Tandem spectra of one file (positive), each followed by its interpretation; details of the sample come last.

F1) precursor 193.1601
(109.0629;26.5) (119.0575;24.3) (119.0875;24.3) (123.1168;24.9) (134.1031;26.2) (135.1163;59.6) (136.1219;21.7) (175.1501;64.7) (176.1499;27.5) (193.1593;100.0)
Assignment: The ion is C13H21O+. A better scan would help confirm this. RT = 3.9 min

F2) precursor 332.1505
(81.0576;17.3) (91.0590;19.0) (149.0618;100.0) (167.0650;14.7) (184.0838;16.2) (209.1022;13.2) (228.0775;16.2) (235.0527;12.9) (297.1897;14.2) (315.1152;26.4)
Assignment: Best ion formula, uncertain: C18H22NO5+. A better scan would help confirm this. Some main peaks are unassigned, so the spectrum may be mixed. RT = 3.9 min

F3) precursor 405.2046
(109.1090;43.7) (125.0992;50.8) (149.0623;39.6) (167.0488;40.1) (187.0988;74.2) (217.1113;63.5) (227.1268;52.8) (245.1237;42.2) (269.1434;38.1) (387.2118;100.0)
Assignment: No annotation. RT = 3.9 min

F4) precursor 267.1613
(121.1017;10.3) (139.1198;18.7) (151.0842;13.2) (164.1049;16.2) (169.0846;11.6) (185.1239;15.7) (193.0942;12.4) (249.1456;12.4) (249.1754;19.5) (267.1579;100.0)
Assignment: Best ion formula, uncertain: C15H23O4+. A better scan would help confirm this. RT = 3.9 min

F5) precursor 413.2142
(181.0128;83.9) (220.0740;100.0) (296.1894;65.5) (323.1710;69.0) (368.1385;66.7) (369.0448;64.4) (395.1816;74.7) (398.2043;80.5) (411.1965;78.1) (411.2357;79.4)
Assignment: The ion is C19H34NaO8+. Another ion of the same compound would help confirm this. RT = 3.9 min

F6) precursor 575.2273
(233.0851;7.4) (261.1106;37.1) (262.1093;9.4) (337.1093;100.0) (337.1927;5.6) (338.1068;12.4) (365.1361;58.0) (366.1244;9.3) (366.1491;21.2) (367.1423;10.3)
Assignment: C31H36NaO9+; most likely C31H36O9 as [M+Na]+. No structure assigned. A better scan would help confirm this. RT = 4.0 min.
Assigned peaks: m/z 337.1093 C20H17O5+; m/z 367.1423 C18H23O8+

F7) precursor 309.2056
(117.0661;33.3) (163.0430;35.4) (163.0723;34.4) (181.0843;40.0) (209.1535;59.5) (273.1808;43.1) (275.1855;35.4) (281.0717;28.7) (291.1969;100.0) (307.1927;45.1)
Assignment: Best ion formula, uncertain: C18H29O4+. RT = 4.0 min

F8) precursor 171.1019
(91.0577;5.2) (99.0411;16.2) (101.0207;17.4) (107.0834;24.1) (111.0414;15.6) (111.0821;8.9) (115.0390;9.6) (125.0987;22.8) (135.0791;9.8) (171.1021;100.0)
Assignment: The ion is C9H15O3+. A better scan would help confirm this. RT = 4.0 min

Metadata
Organism: Homo sapiens
Mass spectrometer: maXis
Preparation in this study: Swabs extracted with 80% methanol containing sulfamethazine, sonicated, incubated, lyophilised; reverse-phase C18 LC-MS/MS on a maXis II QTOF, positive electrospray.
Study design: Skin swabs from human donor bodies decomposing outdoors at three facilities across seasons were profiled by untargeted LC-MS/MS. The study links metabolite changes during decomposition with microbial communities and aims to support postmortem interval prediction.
Clinical group: deceased
Method: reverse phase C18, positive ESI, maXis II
Treatment: decomposition of donor body outdoors
Material: skin swab
Extract: 80% methanol
Project: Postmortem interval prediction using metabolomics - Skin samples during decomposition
